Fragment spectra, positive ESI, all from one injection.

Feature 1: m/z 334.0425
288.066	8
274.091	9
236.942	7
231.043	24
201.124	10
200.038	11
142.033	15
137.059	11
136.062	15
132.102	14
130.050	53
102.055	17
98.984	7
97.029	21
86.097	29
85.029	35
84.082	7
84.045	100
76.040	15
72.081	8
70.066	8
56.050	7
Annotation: Tentative formulas, best first: C10H13N3O8P+, score 0.65; C11H13ClN3O7+, score 0.10. The first would be C10H12N3O8P as [M+H]+. Under C10H13N3O8P+: assigned ions: 130.050 C5H8NO3+, 84.045 C4H6NO+. Eluted at 0.5 min.

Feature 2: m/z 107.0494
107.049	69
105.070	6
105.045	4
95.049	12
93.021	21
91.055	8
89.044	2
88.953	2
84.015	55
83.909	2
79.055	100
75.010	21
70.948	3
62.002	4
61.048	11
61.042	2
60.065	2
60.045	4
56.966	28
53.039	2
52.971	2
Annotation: Neutral losses: CO to 79.055. Ion formula C7H7O+; adduct and structure open. Eluted at 0.7 min.

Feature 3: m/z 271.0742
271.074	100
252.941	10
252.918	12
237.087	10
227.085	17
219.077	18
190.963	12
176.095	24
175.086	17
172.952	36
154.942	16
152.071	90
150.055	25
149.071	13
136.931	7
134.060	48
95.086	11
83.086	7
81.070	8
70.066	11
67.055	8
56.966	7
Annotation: Neutral losses: H2S to 237.087, CO2 to 227.085. Fragments: 152.071 C8H10NO2+, 134.060 C8H8NO+. Tentative composition C11H15N2O4S+. Eluted at 0.9 min.
Structure candidates for C11H14N2O4S [M+H]+, most likely first: Cc1ncc(CO)c(C2NC(C(=O)O)CS2)c1O, p=38% | other, p=62%

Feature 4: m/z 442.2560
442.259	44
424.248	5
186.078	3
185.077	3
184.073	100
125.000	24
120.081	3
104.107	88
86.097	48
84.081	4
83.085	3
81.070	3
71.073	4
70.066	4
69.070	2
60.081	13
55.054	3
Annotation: A weak lead: LPC 11:0;O, C19H40NO8P, [M+H]+. Eluted at 2.4 min.

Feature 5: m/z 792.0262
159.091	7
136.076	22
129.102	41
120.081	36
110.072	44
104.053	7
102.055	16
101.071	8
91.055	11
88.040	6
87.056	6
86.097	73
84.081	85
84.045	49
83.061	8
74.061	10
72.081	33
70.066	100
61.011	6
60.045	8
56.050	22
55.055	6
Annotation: Small ions: 120.081 C8H10N+, 110.072 C5H8N3+, 86.097 C5H12N+, 84.081 C5H10N+, 84.045 C4H6NO+, 72.081 C4H10N+, 70.066 C4H8N+, 56.050 C3H6N+. Eluted at 2.4 min.

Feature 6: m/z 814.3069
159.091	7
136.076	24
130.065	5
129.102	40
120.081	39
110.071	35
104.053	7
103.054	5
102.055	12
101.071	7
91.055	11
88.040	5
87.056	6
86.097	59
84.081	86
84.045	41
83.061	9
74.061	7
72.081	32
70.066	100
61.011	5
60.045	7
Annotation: Small ions: 120.081 C8H10N+, 110.071 C5H8N3+, 102.055 C4H8NO2+, 86.097 C5H12N+, 84.081 C5H10N+, 84.045 C4H6NO+, 72.081 C4H10N+, 70.066 C4H8N+. Eluted at 2.4 min.

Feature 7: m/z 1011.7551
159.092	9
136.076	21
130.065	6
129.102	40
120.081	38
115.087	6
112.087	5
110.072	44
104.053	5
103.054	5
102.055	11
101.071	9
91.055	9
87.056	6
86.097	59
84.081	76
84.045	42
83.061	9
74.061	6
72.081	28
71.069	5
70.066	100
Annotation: Small ions: 120.081 C8H10N+, 110.072 C5H8N3+, 102.055 C4H8NO2+, 86.097 C5H12N+, 84.081 C5H10N+, 84.045 C4H6NO+, 72.081 C4H10N+, 70.066 C4H8N+. Eluted at 2.4 min.

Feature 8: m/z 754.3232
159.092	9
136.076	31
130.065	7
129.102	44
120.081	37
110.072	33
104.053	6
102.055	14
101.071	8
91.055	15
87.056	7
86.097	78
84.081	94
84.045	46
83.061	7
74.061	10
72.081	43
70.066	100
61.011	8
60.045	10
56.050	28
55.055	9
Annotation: Small ions: 120.081 C8H10N+, 110.072 C5H8N3+, 86.097 C5H12N+, 84.081 C5H10N+, 84.045 C4H6NO+, 72.081 C4H10N+, 70.066 C4H8N+, 56.050 C3H6N+. Tentative formulas, best first: C31H52N3O18+, score 0.15. Eluted at 2.4 min.

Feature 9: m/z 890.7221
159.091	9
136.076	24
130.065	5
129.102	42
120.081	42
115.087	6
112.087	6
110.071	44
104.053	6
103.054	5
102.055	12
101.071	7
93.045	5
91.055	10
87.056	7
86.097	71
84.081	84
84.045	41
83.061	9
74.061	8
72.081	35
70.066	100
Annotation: Small ions: 120.081 C8H10N+, 110.071 C5H8N3+, 102.055 C4H8NO2+, 86.097 C5H12N+, 84.081 C5H10N+, 84.045 C4H6NO+, 72.081 C4H10N+, 70.066 C4H8N+. Eluted at 2.4 min.

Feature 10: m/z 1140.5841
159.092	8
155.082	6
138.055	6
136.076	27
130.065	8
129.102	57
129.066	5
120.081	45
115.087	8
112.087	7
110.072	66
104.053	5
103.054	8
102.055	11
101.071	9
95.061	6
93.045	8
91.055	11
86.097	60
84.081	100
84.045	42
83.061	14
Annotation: Small ions: 120.081 C8H10N+, 110.072 C5H8N3+, 102.055 C4H8NO2+, 91.055 C7H7+, 86.097 C5H12N+, 84.081 C5H10N+, 84.045 C4H6NO+, 83.061 C4H7N2+. Eluted at 2.4 min.

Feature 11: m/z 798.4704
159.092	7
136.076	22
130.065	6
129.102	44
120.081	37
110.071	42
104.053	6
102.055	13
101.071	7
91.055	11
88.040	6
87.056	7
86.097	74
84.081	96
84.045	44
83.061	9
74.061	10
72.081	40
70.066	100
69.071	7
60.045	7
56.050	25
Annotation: Small ions: 120.081 C8H10N+, 110.071 C5H8N3+, 86.097 C5H12N+, 84.081 C5H10N+, 84.045 C4H6NO+, 72.081 C4H10N+, 70.066 C4H8N+, 56.050 C3H6N+. Eluted at 2.5 min.

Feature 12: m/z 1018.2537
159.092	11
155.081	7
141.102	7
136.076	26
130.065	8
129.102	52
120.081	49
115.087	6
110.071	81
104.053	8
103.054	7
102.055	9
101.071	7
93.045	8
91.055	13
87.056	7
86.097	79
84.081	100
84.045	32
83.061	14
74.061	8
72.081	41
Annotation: Small ions: 120.081 C8H10N+, 110.071 C5H8N3+, 91.055 C7H7+, 86.097 C5H12N+, 84.081 C5H10N+, 84.045 C4H6NO+, 83.061 C4H7N2+, 72.081 C4H10N+. Eluted at 2.5 min.

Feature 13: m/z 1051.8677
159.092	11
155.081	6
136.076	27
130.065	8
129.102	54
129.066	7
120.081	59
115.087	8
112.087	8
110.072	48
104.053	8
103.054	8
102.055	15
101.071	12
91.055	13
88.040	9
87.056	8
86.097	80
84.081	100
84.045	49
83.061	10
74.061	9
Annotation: Small ions: 120.081 C8H10N+, 110.072 C5H8N3+, 102.055 C4H8NO2+, 101.071 C4H9N2O+, 91.055 C7H7+, 86.097 C5H12N+, 84.081 C5H10N+, 84.045 C4H6NO+. Eluted at 2.5 min.

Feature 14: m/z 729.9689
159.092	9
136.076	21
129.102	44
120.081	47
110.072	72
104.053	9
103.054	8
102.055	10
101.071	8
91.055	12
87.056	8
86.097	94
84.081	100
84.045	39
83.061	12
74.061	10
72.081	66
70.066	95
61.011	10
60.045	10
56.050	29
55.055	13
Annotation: Small ions: 120.081 C8H10N+, 110.072 C5H8N3+, 86.097 C5H12N+, 84.081 C5H10N+, 84.045 C4H6NO+, 72.081 C4H10N+, 70.066 C4H8N+, 56.050 C3H6N+. Eluted at 2.5 min.

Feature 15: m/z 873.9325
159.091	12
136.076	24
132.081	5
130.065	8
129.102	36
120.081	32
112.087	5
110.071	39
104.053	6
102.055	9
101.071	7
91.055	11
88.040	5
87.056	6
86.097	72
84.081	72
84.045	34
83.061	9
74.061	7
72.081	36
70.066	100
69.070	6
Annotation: Small ions: 159.091 C10H11N2+, 120.081 C8H10N+, 110.071 C5H8N3+, 86.097 C5H12N+, 84.081 C5H10N+, 84.045 C4H6NO+, 72.081 C4H10N+, 70.066 C4H8N+. Eluted at 2.5 min.

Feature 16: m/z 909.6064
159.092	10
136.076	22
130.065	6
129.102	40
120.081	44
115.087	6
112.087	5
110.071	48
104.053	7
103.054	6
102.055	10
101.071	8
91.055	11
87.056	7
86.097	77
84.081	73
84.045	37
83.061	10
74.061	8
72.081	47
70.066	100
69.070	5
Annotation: Small ions: 120.081 C8H10N+, 110.071 C5H8N3+, 91.055 C7H7+, 86.097 C5H12N+, 84.081 C5H10N+, 84.045 C4H6NO+, 72.081 C4H10N+, 70.066 C4H8N+. Eluted at 2.5 min.

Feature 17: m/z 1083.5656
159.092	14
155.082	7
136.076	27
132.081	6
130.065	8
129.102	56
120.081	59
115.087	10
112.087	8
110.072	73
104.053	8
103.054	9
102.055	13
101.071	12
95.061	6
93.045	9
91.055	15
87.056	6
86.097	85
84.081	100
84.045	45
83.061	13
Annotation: Small ions: 159.092 C10H11N2+, 120.081 C8H10N+, 110.072 C5H8N3+, 102.055 C4H8NO2+, 91.055 C7H7+, 86.097 C5H12N+, 84.081 C5H10N+, 84.045 C4H6NO+. Eluted at 2.5 min.

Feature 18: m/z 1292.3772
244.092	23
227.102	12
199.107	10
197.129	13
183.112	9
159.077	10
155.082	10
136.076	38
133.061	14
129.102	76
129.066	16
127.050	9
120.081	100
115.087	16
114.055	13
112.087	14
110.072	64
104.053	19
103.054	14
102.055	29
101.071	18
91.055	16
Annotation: Small ions: 129.066 C5H9N2O2+, 120.081 C8H10N+, 115.087 C5H11N2O+, 112.087 C5H10N3+, 110.072 C5H8N3+, 102.055 C4H8NO2+, 101.071 C4H9N2O+, 91.055 C7H7+. Eluted at 2.5 min.

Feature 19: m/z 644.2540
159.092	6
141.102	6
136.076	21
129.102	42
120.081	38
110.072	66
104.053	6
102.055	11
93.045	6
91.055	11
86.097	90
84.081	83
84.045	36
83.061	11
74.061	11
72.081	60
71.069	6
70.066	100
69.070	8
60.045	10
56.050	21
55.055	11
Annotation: Small ions: 120.081 C8H10N+, 110.072 C5H8N3+, 86.097 C5H12N+, 84.081 C5H10N+, 84.045 C4H6NO+, 72.081 C4H10N+, 70.066 C4H8N+, 56.050 C3H6N+. Eluted at 2.5 min.

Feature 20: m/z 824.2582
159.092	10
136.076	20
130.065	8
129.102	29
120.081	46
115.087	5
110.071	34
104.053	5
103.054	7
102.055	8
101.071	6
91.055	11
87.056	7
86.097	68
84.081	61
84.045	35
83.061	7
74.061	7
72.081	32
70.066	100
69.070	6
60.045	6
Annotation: Small ions: 120.081 C8H10N+, 110.071 C5H8N3+, 91.055 C7H7+, 86.097 C5H12N+, 84.081 C5H10N+, 84.045 C4H6NO+, 72.081 C4H10N+, 70.066 C4H8N+. Eluted at 2.5 min.

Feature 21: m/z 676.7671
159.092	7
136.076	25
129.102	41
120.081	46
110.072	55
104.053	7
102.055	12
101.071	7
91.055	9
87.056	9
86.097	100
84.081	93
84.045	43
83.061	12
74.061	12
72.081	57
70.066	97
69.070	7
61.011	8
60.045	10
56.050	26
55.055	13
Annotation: Tentative formulas, best first: C47H98N+, score 0.65. Under C47H98N+: main product ions: 69.070 C5H9+, 55.055 C4H7+. Eluted at 2.5 min.

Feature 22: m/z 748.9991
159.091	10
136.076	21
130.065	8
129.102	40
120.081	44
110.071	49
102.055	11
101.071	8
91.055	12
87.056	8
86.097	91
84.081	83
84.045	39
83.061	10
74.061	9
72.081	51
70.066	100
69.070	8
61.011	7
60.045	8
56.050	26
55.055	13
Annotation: Small ions: 120.081 C8H10N+, 110.071 C5H8N3+, 86.097 C5H12N+, 84.081 C5H10N+, 84.045 C4H6NO+, 72.081 C4H10N+, 70.066 C4H8N+, 56.050 C3H6N+. Eluted at 2.5 min.

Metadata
Species: Golden Syrian hamster
Acquired on: Q Exactive Plus
Health: uninfected
Treatment: antibiotics
Material: liver
Method: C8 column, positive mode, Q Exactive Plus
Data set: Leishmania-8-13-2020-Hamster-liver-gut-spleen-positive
